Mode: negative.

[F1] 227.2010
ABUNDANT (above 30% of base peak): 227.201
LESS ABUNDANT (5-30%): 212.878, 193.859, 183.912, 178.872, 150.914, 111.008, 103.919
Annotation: Likely formula C14H28O2 ([M-H]-, ion C14H27O2-). The spectrum may be mixed. Observed at 0.2 min. Collision energy 40.

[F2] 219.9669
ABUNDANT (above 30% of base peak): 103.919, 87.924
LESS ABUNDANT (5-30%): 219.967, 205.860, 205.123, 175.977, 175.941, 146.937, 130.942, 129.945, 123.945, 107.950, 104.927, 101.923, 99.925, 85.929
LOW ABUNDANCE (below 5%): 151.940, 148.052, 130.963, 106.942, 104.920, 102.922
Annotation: Likely inorganic or metal-containing ion. The spectrum may be mixed. Observed at 0.2 min. Collision energy 40.

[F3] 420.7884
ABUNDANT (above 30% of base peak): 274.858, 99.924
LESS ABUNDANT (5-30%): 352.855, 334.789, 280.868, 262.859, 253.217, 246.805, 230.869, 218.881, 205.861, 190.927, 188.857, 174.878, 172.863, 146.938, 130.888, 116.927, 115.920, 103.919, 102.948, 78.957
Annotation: Likely inorganic or metal-containing ion. The spectrum may be mixed. Observed at 0.2 min. Collision energy 40.

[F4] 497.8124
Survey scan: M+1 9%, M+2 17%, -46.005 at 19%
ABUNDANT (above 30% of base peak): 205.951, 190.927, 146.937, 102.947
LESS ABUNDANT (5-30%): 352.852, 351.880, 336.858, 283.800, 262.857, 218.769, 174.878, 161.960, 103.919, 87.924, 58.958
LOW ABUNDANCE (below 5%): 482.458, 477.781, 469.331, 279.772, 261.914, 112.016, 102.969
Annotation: Likely inorganic or metal-containing ion. Observed at 0.2 min. Collision energy 40.

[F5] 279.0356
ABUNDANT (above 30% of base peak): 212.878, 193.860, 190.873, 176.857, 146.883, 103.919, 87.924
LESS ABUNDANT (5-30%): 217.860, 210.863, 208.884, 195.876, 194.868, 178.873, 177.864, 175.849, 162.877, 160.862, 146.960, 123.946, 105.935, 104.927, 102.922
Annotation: Likely inorganic or metal-containing ion. The spectrum may be mixed. Observed at 0.2 min. Collision energy 40.

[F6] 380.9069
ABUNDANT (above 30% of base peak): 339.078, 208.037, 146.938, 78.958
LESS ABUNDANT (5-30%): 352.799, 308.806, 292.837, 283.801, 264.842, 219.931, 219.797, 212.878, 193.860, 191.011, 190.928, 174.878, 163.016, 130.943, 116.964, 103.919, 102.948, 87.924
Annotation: Likely inorganic or metal-containing ion. The spectrum may be mixed. Observed at 0.2 min. Collision energy 40.

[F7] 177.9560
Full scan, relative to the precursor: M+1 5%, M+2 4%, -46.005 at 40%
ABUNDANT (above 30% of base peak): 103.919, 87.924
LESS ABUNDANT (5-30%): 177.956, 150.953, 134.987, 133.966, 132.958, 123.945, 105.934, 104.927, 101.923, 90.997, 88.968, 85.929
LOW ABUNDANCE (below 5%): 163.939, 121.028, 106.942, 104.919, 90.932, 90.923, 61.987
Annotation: Likely inorganic or metal-containing ion. Observed at 0.2 min. Collision energy 40.

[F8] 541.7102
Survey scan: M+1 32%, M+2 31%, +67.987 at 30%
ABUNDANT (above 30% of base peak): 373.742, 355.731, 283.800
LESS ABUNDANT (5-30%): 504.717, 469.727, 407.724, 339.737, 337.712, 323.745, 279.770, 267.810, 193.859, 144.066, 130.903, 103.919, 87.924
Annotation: Likely inorganic or metal-containing ion. Observed at 0.2 min. Collision energy 40.

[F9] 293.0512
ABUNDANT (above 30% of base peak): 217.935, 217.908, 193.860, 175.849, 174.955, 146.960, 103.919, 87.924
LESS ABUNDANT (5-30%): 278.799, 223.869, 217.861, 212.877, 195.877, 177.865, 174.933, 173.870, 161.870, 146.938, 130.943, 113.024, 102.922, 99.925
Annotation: Likely inorganic or metal-containing ion. The spectrum may be mixed. Observed at 0.2 min. Collision energy 40.

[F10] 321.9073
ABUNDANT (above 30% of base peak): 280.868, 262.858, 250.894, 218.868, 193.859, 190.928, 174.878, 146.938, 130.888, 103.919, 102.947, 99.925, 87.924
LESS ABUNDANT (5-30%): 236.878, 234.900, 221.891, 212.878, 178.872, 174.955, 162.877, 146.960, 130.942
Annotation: Likely inorganic or metal-containing ion. The spectrum may be mixed. Observed at 0.2 min. Collision energy 40.

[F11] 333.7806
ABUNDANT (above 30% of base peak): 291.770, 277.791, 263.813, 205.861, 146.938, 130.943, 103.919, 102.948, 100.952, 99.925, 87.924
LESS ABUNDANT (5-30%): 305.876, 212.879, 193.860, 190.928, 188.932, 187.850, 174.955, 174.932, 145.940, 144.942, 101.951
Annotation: Likely inorganic or metal-containing ion. The spectrum may be mixed. Observed at 0.2 min. Collision energy 40.

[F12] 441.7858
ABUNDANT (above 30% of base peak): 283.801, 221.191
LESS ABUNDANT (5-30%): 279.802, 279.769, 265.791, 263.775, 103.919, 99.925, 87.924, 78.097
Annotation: Likely inorganic or metal-containing ion. The spectrum may be mixed. Observed at 0.2 min. Collision energy 40.

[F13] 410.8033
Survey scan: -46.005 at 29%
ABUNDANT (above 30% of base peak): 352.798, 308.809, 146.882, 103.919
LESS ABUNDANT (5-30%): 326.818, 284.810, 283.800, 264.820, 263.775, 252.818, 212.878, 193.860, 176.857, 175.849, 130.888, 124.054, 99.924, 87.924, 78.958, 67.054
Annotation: Likely inorganic or metal-containing ion. Observed at 0.2 min. Collision energy 40.

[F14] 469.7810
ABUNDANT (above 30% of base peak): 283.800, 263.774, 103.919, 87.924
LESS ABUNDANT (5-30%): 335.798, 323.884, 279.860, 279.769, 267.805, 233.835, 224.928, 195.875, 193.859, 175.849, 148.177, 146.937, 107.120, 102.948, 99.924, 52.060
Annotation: Likely inorganic or metal-containing ion. The spectrum may be mixed. Observed at 0.2 min. Collision energy 40.

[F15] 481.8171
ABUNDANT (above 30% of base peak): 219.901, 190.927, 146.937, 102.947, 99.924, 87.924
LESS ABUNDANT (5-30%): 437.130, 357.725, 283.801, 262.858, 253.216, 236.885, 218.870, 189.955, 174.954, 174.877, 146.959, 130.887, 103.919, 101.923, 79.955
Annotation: Likely inorganic or metal-containing ion. The spectrum may be mixed. Observed at 0.2 min. Collision energy 40.

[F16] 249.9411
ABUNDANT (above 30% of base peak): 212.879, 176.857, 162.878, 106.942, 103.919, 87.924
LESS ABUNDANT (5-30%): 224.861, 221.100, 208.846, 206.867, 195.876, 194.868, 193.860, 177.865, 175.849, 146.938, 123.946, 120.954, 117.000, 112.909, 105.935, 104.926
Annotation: Likely inorganic or metal-containing ion. The spectrum may be mixed. Observed at 0.2 min. Collision energy 40.

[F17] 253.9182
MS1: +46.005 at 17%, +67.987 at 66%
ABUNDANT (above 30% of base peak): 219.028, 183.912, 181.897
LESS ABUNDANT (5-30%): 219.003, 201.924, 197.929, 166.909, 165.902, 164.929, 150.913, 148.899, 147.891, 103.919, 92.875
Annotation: Likely inorganic or metal-containing ion. Observed at 0.2 min. Collision energy 40.

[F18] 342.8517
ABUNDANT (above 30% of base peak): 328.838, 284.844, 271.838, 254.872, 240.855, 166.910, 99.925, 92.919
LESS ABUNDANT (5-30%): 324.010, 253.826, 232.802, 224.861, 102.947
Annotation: Likely inorganic or metal-containing ion. The spectrum may be mixed. Observed at 0.2 min. Collision energy 40.

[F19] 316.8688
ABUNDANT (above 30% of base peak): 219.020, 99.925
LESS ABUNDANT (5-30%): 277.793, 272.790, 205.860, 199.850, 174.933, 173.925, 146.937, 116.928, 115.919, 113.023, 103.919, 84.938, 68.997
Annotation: Likely inorganic or metal-containing ion. The spectrum may be mixed. Observed at 0.2 min. Collision energy 40.

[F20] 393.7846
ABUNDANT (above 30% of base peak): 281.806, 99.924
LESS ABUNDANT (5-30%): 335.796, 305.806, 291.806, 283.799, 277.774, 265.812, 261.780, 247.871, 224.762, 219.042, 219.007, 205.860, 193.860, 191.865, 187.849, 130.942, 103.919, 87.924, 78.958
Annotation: Likely inorganic or metal-containing ion. The spectrum may be mixed. Observed at 0.2 min. Collision energy 40.

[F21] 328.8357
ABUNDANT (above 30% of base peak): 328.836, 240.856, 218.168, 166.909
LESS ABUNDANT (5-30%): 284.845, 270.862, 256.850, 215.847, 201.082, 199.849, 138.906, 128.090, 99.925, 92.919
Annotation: Likely inorganic or metal-containing ion. The spectrum may be mixed. Observed at 0.2 min. Collision energy 40.

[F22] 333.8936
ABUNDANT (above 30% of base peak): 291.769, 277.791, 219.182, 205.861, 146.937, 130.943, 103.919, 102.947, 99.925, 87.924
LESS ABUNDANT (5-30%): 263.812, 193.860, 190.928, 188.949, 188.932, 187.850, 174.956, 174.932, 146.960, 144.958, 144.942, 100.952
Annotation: Likely inorganic or metal-containing ion. The spectrum may be mixed. Observed at 0.2 min. Collision energy 40.

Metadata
Source: Edwardsiella tarda
Mass spectrometer: Agilent 6470A
This injection: strain: ATCC 15947; medium: M9 minimal medium; time: 5 h; material: Bacterial cells; treatment: exogenous L-arginine; chromatography: Normal phase; Agilent ZORBAX Eclipse Plus C18 (100 x 2.1 mm, 3.5 µm)
Study: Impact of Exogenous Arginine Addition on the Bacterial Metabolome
